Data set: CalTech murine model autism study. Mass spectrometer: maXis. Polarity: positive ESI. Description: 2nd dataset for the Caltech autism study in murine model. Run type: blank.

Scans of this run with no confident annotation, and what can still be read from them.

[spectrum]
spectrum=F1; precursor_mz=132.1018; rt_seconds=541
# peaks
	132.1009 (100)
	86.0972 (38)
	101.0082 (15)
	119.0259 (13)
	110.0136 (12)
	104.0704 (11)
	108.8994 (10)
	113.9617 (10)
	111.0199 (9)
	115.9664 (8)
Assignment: C6H14NO2+; most likely C6H13NO2 as [M+H]+. No structure assigned.

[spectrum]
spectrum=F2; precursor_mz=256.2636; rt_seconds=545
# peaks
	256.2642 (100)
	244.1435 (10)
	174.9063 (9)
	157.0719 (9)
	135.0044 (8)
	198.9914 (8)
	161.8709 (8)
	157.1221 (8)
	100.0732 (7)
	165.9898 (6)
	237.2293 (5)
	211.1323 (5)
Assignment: Best ion formula, uncertain: C16H34NO+.

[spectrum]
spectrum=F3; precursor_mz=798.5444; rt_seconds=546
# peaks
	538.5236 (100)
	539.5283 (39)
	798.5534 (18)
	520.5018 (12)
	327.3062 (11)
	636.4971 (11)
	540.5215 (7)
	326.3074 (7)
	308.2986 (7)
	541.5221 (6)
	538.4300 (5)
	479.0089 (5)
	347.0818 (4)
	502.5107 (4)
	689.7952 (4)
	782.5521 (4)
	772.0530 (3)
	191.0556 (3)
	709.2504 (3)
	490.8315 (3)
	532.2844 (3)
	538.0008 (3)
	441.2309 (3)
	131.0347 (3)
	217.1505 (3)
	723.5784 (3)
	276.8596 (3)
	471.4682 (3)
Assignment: Best ion formula, uncertain: C45H78NNaO7P+. This ion alone may not settle the call.
Fragment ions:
326.3074 C20H40NO2+
327.3062 C24H39+

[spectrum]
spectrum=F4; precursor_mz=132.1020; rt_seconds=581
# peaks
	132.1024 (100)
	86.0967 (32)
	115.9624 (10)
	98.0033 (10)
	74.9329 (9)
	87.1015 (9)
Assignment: C6H14NO2+; most likely C6H13NO2 as [M+H]+. No structure assigned.

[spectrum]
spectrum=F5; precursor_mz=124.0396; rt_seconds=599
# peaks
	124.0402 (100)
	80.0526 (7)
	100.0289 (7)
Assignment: Composition C6H6NO2+; not identified further. A better scan would help confirm this.

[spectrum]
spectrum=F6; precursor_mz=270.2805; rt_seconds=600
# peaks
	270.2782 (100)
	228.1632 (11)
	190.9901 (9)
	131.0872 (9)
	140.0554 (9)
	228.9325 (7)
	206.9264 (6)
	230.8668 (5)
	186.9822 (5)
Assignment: Best ion formula, uncertain: C17H36NO+. A better scan would help confirm this.

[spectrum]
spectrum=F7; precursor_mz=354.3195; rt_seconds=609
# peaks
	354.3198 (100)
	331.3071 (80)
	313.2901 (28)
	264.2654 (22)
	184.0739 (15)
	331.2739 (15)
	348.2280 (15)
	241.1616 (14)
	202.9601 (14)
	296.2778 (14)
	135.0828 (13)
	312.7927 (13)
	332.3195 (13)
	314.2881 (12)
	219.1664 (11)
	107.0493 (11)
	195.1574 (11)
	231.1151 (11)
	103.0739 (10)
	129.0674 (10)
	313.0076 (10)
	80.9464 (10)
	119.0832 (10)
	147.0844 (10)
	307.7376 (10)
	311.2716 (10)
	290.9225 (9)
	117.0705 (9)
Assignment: Unassigned.

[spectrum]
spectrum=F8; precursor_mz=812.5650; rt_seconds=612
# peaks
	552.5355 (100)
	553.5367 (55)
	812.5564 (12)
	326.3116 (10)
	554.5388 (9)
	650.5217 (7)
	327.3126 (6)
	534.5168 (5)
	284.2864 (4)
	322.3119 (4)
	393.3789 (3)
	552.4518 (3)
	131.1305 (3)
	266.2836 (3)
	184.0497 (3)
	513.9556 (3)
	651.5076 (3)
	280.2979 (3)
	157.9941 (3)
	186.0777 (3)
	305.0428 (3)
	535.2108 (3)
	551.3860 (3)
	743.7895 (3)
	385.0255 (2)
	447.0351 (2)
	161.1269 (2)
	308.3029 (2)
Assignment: C41H83NO12P+; most likely C41H82NO12P as [M+H]+. No structure assigned.
Fragment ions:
552.5355 C35H70NO3+
553.5367 C39H69O+
812.5564 C41H83NO12P+ (precursor)
